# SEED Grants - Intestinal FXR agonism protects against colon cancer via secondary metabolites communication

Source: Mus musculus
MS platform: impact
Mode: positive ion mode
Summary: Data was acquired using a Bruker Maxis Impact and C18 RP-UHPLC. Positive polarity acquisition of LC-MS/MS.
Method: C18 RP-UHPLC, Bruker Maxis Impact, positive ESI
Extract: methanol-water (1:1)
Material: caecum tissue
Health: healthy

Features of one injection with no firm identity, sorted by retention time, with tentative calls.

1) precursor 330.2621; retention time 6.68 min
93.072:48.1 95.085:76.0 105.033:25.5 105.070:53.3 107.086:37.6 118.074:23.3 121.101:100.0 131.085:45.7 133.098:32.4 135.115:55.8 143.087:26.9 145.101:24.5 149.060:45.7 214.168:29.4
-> Best ion formula, uncertain: C18H36NO4+. This scan alone may not settle the call. (p = 0.76).
Fragment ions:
- 95.085 = C7H11+
- 105.033 = C7H5O+
- 105.070 = C8H9+
- 107.086 = C8H11+
- 121.101 = C9H13+
- 131.085 = C10H11+
- 135.115 = C10H15+
- 143.087 = C11H11+
- 145.101 = C11H13+
- 149.060 = C9H9O2+

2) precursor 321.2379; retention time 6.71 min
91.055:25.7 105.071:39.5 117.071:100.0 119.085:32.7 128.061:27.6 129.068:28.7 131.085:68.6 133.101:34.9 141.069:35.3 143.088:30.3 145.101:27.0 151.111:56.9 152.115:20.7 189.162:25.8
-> By mass alone: 145.101 C11H13+.

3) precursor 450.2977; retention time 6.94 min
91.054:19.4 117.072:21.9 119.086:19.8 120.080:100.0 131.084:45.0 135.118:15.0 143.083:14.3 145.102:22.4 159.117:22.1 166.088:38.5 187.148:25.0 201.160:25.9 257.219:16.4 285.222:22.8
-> A weak lead: FA 18:2 amide of phenylalanine, C27H41NO3, [M+Na]+. Another ion of the same compound would help confirm this. (p = 0.67).
Fragment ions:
- 91.054 = C7H7+
- 119.086 = C9H11+
- 120.080 = C8H10N+
- 145.102 = C11H13+
- 159.117 = C12H15+
- 166.088 = C9H12NO2+
- 187.148 = C14H19+
- 285.222 = C20H29O+

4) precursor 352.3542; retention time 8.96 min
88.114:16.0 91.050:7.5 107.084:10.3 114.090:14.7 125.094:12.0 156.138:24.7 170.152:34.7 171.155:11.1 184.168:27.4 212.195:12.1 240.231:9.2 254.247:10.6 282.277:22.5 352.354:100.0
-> Likely amylamine-C18:1, CCCCCCCCC=CCCCCCCCC(=O)NCCCCC or a close isomer (C23H45NO, [M+H]+). (p = 0.76).
Fragment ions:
- 107.084 = C8H11+
- 114.090 = C6H12NO+
- 125.094 = C8H13O+
- 156.138 = C9H18NO+
- 170.152 = C10H20NO+
- 184.168 = C11H22NO+
- 240.231 = C15H30NO+
- 254.247 = C16H32NO+
- 282.277 = C18H36NO+
- 352.354 = precursor
Possible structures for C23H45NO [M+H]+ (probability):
- amylamine-C18:1, CCCCCCCCC=CCCCCCCCC(=O)NCCCCC (0.47)
- something else (0.53)
